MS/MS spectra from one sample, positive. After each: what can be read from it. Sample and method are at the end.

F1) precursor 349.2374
strong (>30%): 349.239 [precursor]
medium (5-30%): 313.217 [C21H29O2+ (loss of 2 H2O)] 295.206 [C21H27O+ (loss of 3 H2O)] 159.117 [C12H15+ (loss of C9H18O4)] 147.117 [C11H15+] 133.101 [C10H13+] 131.086 [C10H11+] 107.086 [C8H11+] 93.070 [C7H9+] 81.070 [C6H9+]
ID: [M+H]+ of C21H32O4; a weak lead is Alfadolone, CC12CC(=O)C3C(CCC4CC(O)CCC43C)C1CCC2C(=O)CO or something close to it. Estimated probability 0.64. Retention 2.9 min.
Ranked candidates: Alfadolone, CC12CC(=O)C3C(CCC4CC(O)CCC43C)C1CCC2C(=O)CO as [M+H]+ (0.48); CC(=O)C1(O)CCC2C3CCC4CC(O)CCC4(C)C3C(=O)CC21C as [M+H]+ (0.10); 17alpha,21-Dihydroxypregnenolone, CC12CCC(O)CC1=CCC1C2CCC2(C)C1CCC2(O)C(=O)CO as [M+H]+ (0.07); CC12CCC(O)CC1CCC1C2C(O)CC2(C)C1CCC2(O)C(=O)CO as [M+H-H2O]+ (0.06); not listed (0.29)

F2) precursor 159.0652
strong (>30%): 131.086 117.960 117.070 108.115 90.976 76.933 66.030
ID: Best ion formula, uncertain: C7H11O4+. A better scan would help confirm this. Retention 3.0 min.

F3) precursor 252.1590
strong (>30%): 252.159 [precursor] 234.149 [C14H20NO2+ (loss of H2O)] 206.154 [C13H20NO+ (loss of CH2O2)]
medium (5-30%): 235.205
weak (<5%): 63.932
ID: C14H22NO3+; most likely C14H21NO3 as [M+H]+. No structure assigned. Estimated probability 0.70. Retention 3.1 min.
Ranked candidates for C14H21NO3 [M+H]+: CCN1C(=O)C2C3CC4C(OC1(C(C)C)C42)C3O (0.07); CCCC(Cc1ncc(C)c(OC)c1C)C(=O)O (0.05); CCCCN1CCC2C=CCC(C(=O)O)C2C1=O (0.04); not listed (0.84)

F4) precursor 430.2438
strong (>30%): 216.123 [C10H18NO4+] 123.117 [C9H15+]
medium (5-30%): 430.245 [precursor] 159.066 [C7H11O4+ (*CCOC(=O)CCC(=O)OC)] 115.039 [C5H7O3+ (*C(=O)CCC(=O)OC)] 84.081 [C5H10N+ tetrahydropyridinium (piperidine type)] 81.070 [C6H9+]
ID: Likely COC(=O)CCC(=O)OCCN1C(C)(C)CC(OC(=O)CCC(=O)OC)CC1(C)C (C21H35NO8, [M+H]+). Class: Carboxylic acids and derivatives. Estimated probability 0.77. Retention 3.1 min.
Ranked candidates for C21H35NO8 [M+H]+: COC(=O)CCC(=O)OCCN1C(C)(C)CC(OC(=O)CCC(=O)OC)CC1(C)C (0.77); not listed (0.23)

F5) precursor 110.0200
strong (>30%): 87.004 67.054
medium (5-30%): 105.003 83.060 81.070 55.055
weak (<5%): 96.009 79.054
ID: Likely magnesium adduct ion: MgC2H4N3O+. A better scan would help confirm this. Estimated probability 0.90. Retention 3.2 min.

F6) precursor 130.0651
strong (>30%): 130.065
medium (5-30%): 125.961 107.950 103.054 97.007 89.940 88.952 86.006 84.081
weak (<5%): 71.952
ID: Best ion formula, uncertain: C9H8N+. Another ion of the same compound would help confirm this. Retention 3.2 min.

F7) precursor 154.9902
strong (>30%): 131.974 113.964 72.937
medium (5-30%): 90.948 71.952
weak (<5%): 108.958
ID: Reads as inorganic or metal-containing ion. Estimated probability 0.80. Retention 3.2 min.

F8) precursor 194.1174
strong (>30%): 194.117 [precursor] 135.044 [C8H7O2+ (loss of C3H9N)]
medium (5-30%): 71.952 58.066 [C3H8N+ (loss of C8H8O2)]
weak (<5%): 166.121 135.080 130.988 112.978 111.968 107.049
ID: Tentatively (4-carboxyphenyl)methyl-trimethylazanium, C[N+](C)(C)Cc1ccc(C(=O)O)cc1 (C11H16NO2, [M]+). Estimated probability 0.57. Retention 3.3 min.
Ranked candidates for C11H16NO2 [M]+: (4-carboxyphenyl)methyl-trimethylazanium, C[N+](C)(C)Cc1ccc(C(=O)O)cc1 (0.57); (3-carboxyphenyl)methyl-trimethylazanium, C[N+](C)(C)Cc1cccc(C(=O)O)c1 (0.06); not listed (0.37)

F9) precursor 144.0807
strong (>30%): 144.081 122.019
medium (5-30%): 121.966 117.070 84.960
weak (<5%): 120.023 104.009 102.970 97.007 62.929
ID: Composition C10H10N+; not identified further. Possibly formed in the source. Retention 3.3 min.

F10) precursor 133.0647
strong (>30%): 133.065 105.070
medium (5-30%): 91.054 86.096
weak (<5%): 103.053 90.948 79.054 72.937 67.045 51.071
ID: Neutral losses: CO to 105.070, C2H2O to 91.054. Small ions: 105.070 C8H9+, 91.054 C7H7+, 86.096 C5H12N+. No formula scored well. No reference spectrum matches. Retention 3.3 min.

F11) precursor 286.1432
strong (>30%): 121.065 [C8H9O+ (*CCc1ccc(O)cc1)]
medium (5-30%): 286.144 [precursor] 138.091 [C8H12NO+ (*NCCc1ccc(O)cc1)] 107.049 [C7H7O+ hydroxybenzyl]
weak (<5%): 225.091 [C15H13O2+ (loss of C2H7NO)] 122.068
ID: Likely 3-(4-hydroxyphenyl)-N-[2-(4-hydroxyphenyl)ethyl]propanamide, O=C(CCc1ccc(O)cc1)NCCc1ccc(O)cc1 (C17H19NO3, [M+H]+). Class: Phenols. Estimated probability 0.72. Retention 3.3 min.
Ranked candidates for C17H19NO3 [M+H]+: 3-(4-hydroxyphenyl)-N-[2-(4-hydroxyphenyl)ethyl]propanamide, O=C(CCc1ccc(O)cc1)NCCc1ccc(O)cc1 (0.72); not listed (0.28)

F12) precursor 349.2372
strong (>30%): 349.238 [precursor]
medium (5-30%): 331.226 [C21H31O3+ (loss of H2O)] 313.215 [C21H29O2+ (loss of 2 H2O)] 159.117 [C12H15+ (loss of C9H18O4)] 147.117 [C11H15+] 145.101 [C11H13+] 135.117 [C10H15+] 131.086 [C10H11+] 95.085 [C7H11+] 81.070 [C6H9+]
ID: Tentatively Alfadolone, CC12CC(=O)C3C(CCC4CC(O)CCC43C)C1CCC2C(=O)CO (C21H32O4, [M+H]+). Estimated probability 0.51. Retention 3.3 min.
Ranked candidates for C21H32O4 [M+H]+: Alfadolone, CC12CC(=O)C3C(CCC4CC(O)CCC43C)C1CCC2C(=O)CO (0.51); CC(=O)C1(O)CCC2C3CCC4CC(O)CCC4(C)C3C(=O)CC21C (0.08); not listed (0.41)

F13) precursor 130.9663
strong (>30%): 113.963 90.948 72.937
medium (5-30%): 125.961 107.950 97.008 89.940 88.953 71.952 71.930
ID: Reads as inorganic or metal-containing ion. Estimated probability 0.80. Retention 3.3 min.

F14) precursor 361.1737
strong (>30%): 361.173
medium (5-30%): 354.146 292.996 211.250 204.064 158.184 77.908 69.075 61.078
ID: Best ion formula, uncertain: C17H26N2NaO5+. A better scan would help confirm this. Retention 3.3 min.

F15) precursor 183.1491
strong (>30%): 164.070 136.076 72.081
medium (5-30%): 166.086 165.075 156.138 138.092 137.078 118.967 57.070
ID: Composition C10H19N2O+; not identified further. Some main peaks are unassigned, so the spectrum may be mixed. Retention 3.3 min.

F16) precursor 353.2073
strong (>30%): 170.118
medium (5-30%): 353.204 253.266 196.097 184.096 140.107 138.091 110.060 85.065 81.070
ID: Composition C21H30NaO3+; not identified further. Another ion of the same compound would help confirm this. Some main peaks are unassigned, so the spectrum may be mixed. Retention 3.3 min.

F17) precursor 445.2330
strong (>30%): 267.170 [C14H23N2O3+ (loss of C10H10O3)] 250.143 [C14H20NO3+ (loss of C10H13NO3)] 137.060 [C8H9O2+] 72.081 [C4H10N+]
medium (5-30%): 445.235 [precursor] 268.173 251.147 179.070 [C10H11O3+]
weak (<5%): 249.158
ID: Tentatively JBIR-94, COc1cc(CCC(=O)NCCCCNC(=O)CCc2ccc(O)c(OC)c2)ccc1O (C24H32N2O6, [M+H]+). Class: Phenols. Estimated probability 0.70. Retention 3.4 min.
Ranked candidates for C24H32N2O6 [M+H]+: JBIR-94, COc1cc(CCC(=O)NCCCCNC(=O)CCc2ccc(O)c(OC)c2)ccc1O (0.70); not listed (0.30)

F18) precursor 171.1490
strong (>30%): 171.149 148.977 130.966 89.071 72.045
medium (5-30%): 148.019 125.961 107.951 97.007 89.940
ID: Best ion formula, uncertain: C9H19N2O+. Some main peaks are unassigned, so the spectrum may be mixed. Retention 3.4 min.

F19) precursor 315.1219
strong (>30%): 133.065 [C9H9O+ (loss of C9H10O4)] 107.049 [C7H7O+]
medium (5-30%): 315.123 [precursor] 297.111 [C18H17O4+ (loss of H2O)] 279.789 279.101 [C18H15O3+ (loss of 2 H2O)] 157.079 156.077 149.060 [C9H9O2+ (loss of C9H10O3)] 123.044 [C7H7O2+ (loss of C11H12O3)]
ID: [M+H]+ of C18H18O5; a weak lead is 6-Hydroxyenterolactone, O=C1OCC(Cc2cccc(O)c2)C1Cc1cc(O)ccc1O or something close to it. Class: Furanoid lignans. Estimated probability 0.52. Retention 3.6 min.
Ranked candidates for C18H18O5 [M+H]+: 5-Hydroxyenterolactone, O=C1OCC(Cc2cccc(O)c2)C1Cc1cc(O)cc(O)c1 (0.26); 4'-Hydroxyenterolactone, O=C1OCC(Cc2ccc(O)c(O)c2)C1Cc1cccc(O)c1 (0.10); 4-Hydroxyenterolactone, O=C1OCC(Cc2cccc(O)c2)C1Cc1ccc(O)c(O)c1 (0.08); 6'-Hydroxyenterolactone, O=C1OCC(Cc2cc(O)ccc2O)C1Cc1cccc(O)c1 (0.04); 6-Hydroxyenterolactone, O=C1OCC(Cc2cccc(O)c2)C1Cc1cc(O)ccc1O (0.04); not listed (0.48)

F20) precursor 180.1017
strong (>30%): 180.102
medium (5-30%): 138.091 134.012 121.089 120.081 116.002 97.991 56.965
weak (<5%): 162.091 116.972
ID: Composition C10H14NO2+; not identified further. Retention 3.7 min.

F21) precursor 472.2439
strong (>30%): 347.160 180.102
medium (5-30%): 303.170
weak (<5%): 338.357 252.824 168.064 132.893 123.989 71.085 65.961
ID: Tentative formulas, best first: C25H34N3O6+, score 0.16. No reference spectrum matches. Retention 3.8 min.

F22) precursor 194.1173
strong (>30%): 194.117 [precursor] 135.044 [C8H7O2+ (loss of C3H9N)]
medium (5-30%): 130.989 111.968 71.952 58.066 [C3H8N+ (loss of C8H8O2)]
weak (<5%): 136.047 112.978 107.049 [C7H7O+ (loss of C4H9NO)]
ID: C11H16NO2+; most likely C11H16NO2 as [M]+. No structure assigned. Estimated probability 0.81. Retention 3.8 min.
Ranked candidates for C11H16NO2 [M]+: (4-carboxyphenyl)methyl-trimethylazanium, C[N+](C)(C)Cc1ccc(C(=O)O)cc1 (0.48); (3-carboxyphenyl)methyl-trimethylazanium, C[N+](C)(C)Cc1cccc(C(=O)O)c1 (0.03); not listed (0.49)

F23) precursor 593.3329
strong (>30%): 468.248 [C26H34N3O5+ (loss of C7H11NO)] 345.180 [C19H25N2O4+] 344.173 [C19H24N2O4+•] 343.165 [C19H23N2O4+]
medium (5-30%): 593.334 [precursor] 470.264 [C26H36N3O5+ (loss of C7H9NO)] 469.253 285.158 180.102 [C10H14NO2+] 166.086 [C9H12NO2+]
ID: Tentatively Urobilinogen, CCC1=C(C)C(Cc2[nH]c(Cc3[nH]c(CC4NC(=O)C(C)=C4CC)c(C)c3CCC(=O)O)c(CCC(=O)O)c2C)NC1=O (C33H44N4O6, [M+H]+). Class: Tetrapyrroles and derivatives. Estimated probability 0.51. Retention 3.8 min.
Ranked candidates for C33H44N4O6 [M+H]+: Urobilinogen, CCC1=C(C)C(Cc2[nH]c(Cc3[nH]c(CC4NC(=O)C(C)=C4CC)c(C)c3CCC(=O)O)c(CCC(=O)O)c2C)NC1=O (0.51); not listed (0.49)

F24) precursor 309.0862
strong (>30%): 309.087 [precursor] 281.093 [C16H13N2O3+ (loss of CO)] 263.081 [C16H11N2O2+ (loss of CH2O2)]
medium (5-30%): 304.135 261.084 113.964 100.971
weak (<5%): 122.937 73.881 56.900
ID: Tentatively Flazin, O=C(O)c1cc2c([nH]c3ccccc32)c(-c2ccc(CO)o2)n1 (C17H12N2O4, [M+H]+). Estimated probability 0.70. Retention 3.8 min.
Ranked candidates for C17H12N2O4 [M+H]+: Flazin, O=C(O)c1cc2c([nH]c3ccccc32)c(-c2ccc(CO)o2)n1 (0.70); 3-amino-5-[(1,4-dioxonaphthalen-2-yl)amino]benzoic acid, Nc1cc(NC2=CC(=O)c3ccccc3C2=O)cc(C(=O)O)c1 (0.04); not listed (0.26)

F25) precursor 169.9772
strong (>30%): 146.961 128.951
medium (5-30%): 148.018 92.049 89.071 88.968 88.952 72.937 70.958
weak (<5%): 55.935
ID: Reads as inorganic or metal-containing ion. Estimated probability 0.80. Retention 3.9 min.

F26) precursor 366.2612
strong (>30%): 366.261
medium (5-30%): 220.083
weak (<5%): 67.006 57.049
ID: Composition C19H37NNaO4+; not identified further. A better scan would help confirm this. Retention 3.9 min.

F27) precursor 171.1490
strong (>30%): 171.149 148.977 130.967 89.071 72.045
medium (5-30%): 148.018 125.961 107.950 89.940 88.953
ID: Best ion formula, uncertain: C9H19N2O+. Retention 4.0 min.

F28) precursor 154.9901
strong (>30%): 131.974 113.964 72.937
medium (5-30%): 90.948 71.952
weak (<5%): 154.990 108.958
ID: Reads as inorganic or metal-containing ion. Estimated probability 0.80. Retention 4.0 min.

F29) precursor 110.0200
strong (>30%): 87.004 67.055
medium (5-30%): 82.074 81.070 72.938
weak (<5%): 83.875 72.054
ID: Likely magnesium adduct ion: MgC2H4N3O+. A better scan would help confirm this. Estimated probability 0.90. Retention 4.1 min.

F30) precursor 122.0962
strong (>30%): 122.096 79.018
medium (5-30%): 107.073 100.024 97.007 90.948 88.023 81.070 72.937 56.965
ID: C8H12N+; most likely C8H11N as [M+H]+. No structure assigned. Retention 4.1 min.

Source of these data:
Organism: Rattus
Instrument: Q Exactive
Preparation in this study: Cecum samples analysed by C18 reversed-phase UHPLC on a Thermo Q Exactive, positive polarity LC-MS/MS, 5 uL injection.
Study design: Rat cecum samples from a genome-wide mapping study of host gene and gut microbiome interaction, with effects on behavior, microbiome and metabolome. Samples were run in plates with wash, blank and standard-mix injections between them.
Material: cecum
Method: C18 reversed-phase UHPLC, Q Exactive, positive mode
Study: SEED - Rat Cecum
MassIVE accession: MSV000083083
